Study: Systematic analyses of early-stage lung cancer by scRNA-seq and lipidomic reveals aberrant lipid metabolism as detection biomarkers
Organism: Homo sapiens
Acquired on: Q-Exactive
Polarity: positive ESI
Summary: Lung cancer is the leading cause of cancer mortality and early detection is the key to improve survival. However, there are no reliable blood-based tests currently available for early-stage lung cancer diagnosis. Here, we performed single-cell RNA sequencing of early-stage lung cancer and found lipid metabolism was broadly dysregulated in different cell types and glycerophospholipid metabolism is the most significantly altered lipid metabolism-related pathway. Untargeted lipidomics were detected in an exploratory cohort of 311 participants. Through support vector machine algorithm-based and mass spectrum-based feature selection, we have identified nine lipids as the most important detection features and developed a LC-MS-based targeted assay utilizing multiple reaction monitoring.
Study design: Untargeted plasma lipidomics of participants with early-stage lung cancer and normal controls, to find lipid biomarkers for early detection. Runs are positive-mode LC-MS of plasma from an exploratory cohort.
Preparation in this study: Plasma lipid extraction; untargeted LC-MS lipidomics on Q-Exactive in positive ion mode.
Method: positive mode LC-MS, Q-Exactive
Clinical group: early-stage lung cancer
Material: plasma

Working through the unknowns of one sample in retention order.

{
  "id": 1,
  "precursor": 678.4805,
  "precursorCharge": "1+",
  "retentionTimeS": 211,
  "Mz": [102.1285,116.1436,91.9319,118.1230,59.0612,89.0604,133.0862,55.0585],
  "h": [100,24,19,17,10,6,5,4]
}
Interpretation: Best ion formula, uncertain: C35H68NO11+. This scan alone may not settle the call.
Assigned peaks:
m/z 89.0604 C4H9O2+
m/z 133.0862 C6H13O3+

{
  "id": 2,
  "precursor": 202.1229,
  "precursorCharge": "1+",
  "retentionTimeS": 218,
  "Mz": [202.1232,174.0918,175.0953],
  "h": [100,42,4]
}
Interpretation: [M+H]+ of C13H15NO; best candidate, uncertain: 6-ethoxy-2,4-dimethylquinoline, CCOc1ccc2nc(C)cc(C)c2c1. Class: Quinolines and derivatives.
Assigned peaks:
m/z 174.0918 C11H12NO+
m/z 202.1232 C13H16NO+ precursor
Ranked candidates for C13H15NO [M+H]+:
6-ethoxy-2,4-dimethylquinoline, CCOc1ccc2nc(C)cc(C)c2c1: 0.67
something else: 0.33

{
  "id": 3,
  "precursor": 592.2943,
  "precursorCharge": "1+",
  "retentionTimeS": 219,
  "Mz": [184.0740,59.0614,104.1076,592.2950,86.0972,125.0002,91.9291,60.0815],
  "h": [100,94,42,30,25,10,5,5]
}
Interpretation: By mass alone: 104.1076 C5H14NO+, 86.0972 C5H12N+, 59.0614 C2H7N2+.

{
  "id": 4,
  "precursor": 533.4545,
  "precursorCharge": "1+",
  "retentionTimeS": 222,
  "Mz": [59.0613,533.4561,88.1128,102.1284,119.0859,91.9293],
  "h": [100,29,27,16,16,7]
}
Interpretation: The ion is C32H62NaO4+. Another ion of the same compound would help confirm this. Much of the strong signal is not assigned to this ion.

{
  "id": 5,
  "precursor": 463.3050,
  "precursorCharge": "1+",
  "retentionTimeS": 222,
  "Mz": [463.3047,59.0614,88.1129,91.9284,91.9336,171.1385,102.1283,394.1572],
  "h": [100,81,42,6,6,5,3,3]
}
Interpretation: By mass alone: 88.1129 C5H14N+, 59.0614 C2H7N2+.

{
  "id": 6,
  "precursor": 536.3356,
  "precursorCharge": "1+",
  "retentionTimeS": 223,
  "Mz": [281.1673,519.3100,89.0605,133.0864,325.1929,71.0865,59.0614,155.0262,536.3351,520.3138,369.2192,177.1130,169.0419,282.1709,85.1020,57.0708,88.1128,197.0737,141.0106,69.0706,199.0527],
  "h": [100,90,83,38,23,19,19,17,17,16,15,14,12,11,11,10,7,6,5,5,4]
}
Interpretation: Precursor loses NH3 to 519.3100. By mass alone: 89.0605 C4H9O2+, 88.1128 C5H14N+, 85.1020 C6H13+, 71.0865 C5H11+, 59.0614 C2H7N2+, 57.0708 C4H9+. Tentative formulas, best first: C28H46N3O7+ (97% of fragment height).

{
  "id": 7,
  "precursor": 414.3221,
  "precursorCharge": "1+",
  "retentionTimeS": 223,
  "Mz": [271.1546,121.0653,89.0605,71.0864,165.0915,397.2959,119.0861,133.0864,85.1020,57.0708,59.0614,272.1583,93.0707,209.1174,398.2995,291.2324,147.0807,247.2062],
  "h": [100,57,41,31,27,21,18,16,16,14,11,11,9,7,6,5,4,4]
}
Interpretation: Likely formula C23H40O5 ([M+NH4]+, ion C23H44NO5+).
Assigned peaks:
m/z 57.0708 C4H9+
m/z 71.0864 C5H11+
m/z 85.1020 C6H13+
m/z 93.0707 C7H9+
m/z 119.0861 C9H11+
m/z 121.0653 C8H9O+
m/z 147.0807 C10H11O+
m/z 165.0915 C10H13O2+
m/z 209.1174 C12H17O3+
m/z 271.1546 C14H23O5+
m/z 397.2959 C23H41O5+
Ranked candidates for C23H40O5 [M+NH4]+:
CCCCCCC(C)(C)c1ccc(OCCOCCOCCOCCO)cc1: 0.30
something else: 0.70

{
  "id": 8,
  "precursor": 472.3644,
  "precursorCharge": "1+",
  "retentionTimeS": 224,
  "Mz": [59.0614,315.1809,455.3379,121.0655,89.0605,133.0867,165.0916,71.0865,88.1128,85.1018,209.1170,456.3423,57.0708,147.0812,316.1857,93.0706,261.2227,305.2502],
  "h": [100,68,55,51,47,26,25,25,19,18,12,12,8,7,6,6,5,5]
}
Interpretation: Likely formula C26H46O6 ([M+NH4]+, ion C26H50NO6+).
Assigned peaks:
m/z 57.0708 C4H9+
m/z 71.0865 C5H11+
m/z 85.1018 C6H13+
m/z 93.0706 C7H9+
m/z 121.0655 C8H9O+
m/z 147.0812 C10H11O+
m/z 165.0916 C10H13O2+
m/z 209.1170 C12H17O3+
m/z 315.1809 C16H27O6+
m/z 455.3379 C26H47O6+

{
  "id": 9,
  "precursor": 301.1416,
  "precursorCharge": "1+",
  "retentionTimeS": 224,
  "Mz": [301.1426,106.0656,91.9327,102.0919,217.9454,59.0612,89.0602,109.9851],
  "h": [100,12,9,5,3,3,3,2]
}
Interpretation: By mass alone: 106.0656 C7H8N+, 89.0602 C4H9O2+, 59.0612 C2H7N2+.

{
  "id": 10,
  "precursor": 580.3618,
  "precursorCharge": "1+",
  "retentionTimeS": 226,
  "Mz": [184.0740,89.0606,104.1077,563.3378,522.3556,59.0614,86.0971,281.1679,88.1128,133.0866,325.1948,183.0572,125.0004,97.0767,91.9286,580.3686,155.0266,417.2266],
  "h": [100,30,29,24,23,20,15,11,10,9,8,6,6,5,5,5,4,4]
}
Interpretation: Best ion formula, uncertain: C28H55NO9P+. Class: Glycerophospholipids.
Assigned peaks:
m/z 86.0971 C5H12N+
m/z 88.1128 C5H14N+
m/z 89.0606 C4H9O2+
m/z 104.1077 C5H14NO+
m/z 125.0004 C2H6O4P+
m/z 133.0866 C6H13O3+
m/z 184.0740 C5H15NO4P+
m/z 417.2266 C17H38O9P+
m/z 522.3556 C26H53NO7P+
m/z 563.3378 C28H52O9P+
m/z 580.3686 C28H55NO9P+ precursor

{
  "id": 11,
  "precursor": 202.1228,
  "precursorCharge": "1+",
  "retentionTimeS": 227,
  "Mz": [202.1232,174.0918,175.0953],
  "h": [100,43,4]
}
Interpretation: [M+H]+ of C13H15NO; best candidate, uncertain: 6-ethoxy-2,4-dimethylquinoline, CCOc1ccc2nc(C)cc(C)c2c1.
Assigned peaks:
m/z 174.0918 C11H12NO+
m/z 202.1232 C13H16NO+ precursor
Ranked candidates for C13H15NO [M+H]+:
6-ethoxy-2,4-dimethylquinoline, CCOc1ccc2nc(C)cc(C)c2c1: 0.67
something else: 0.33

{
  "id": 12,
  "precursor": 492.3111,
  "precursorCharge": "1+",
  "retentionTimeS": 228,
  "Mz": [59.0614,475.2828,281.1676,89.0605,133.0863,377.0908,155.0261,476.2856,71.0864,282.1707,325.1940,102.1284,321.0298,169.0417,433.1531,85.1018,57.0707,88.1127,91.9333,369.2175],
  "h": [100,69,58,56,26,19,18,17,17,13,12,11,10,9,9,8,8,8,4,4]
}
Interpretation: Best ion formula, uncertain: C25H47ClNO6+.

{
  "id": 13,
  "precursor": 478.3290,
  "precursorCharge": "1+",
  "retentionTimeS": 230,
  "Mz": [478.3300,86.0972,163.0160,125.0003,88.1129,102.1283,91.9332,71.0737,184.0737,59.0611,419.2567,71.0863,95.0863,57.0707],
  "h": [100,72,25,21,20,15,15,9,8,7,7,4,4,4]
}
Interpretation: Probably LPC 16:0, C24H50NO7P, as [M+H-H2O]+.
Assigned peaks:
m/z 57.0707 C4H9+
m/z 71.0863 C5H11+
m/z 86.0972 C5H12N+
m/z 88.1129 C5H14N+
m/z 95.0863 C7H11+
m/z 102.1283 C6H16N+
m/z 125.0003 C2H6O4P+
m/z 163.0160 C5H8O4P+
m/z 184.0737 C5H15NO4P+
m/z 419.2567 C21H40O6P+
m/z 478.3300 C24H49NO6P+ precursor

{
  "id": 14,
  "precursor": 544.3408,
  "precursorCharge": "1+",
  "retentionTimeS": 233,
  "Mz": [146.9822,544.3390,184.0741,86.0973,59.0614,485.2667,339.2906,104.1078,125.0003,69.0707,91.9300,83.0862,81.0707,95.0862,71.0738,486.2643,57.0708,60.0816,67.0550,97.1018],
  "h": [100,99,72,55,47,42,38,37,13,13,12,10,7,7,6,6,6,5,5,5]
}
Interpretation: Best ion formula, uncertain: C26H52NNaO7P+. Class: Glycerophospholipids.
Assigned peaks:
m/z 57.0708 C4H9+
m/z 60.0816 C3H10N+
m/z 67.0550 C5H7+
m/z 69.0707 C5H9+
m/z 81.0707 C6H9+
m/z 83.0862 C6H11+
m/z 86.0973 C5H12N+
m/z 95.0862 C7H11+
m/z 97.1018 C7H13+
m/z 104.1078 C5H14NO+
m/z 146.9822 C2H5NaO4P+
m/z 485.2667 C23H43NaO7P+
m/z 486.2643 C22H42NNaO7P+
m/z 544.3390 C26H52NNaO7P+ precursor

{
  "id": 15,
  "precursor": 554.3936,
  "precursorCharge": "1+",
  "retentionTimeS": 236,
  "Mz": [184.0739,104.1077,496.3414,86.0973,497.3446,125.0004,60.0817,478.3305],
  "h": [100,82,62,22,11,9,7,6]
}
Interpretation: Likely formula C26H53N2O7P ([M+NH4]+, ion C26H57N3O7P+).
Assigned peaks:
m/z 60.0817 C3H10N+
m/z 86.0973 C5H12N+
m/z 104.1077 C5H14NO+
m/z 125.0004 C2H6O4P+
m/z 478.3305 C24H49NO6P+
m/z 496.3414 C24H51NO7P+

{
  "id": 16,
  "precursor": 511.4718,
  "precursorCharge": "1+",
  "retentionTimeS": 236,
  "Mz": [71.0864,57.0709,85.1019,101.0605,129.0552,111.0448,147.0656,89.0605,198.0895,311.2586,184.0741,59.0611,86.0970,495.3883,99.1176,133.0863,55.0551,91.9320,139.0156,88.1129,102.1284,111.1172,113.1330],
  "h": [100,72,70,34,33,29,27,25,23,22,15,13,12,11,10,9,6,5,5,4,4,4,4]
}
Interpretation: By mass alone: 99.1176 C7H15+, 89.0605 C4H9O2+, 86.0970 C5H12N+, 85.1019 C6H13+, 71.0864 C5H11+, 59.0611 C2H7N2+, 57.0709 C4H9+, 55.0551 C4H7+.
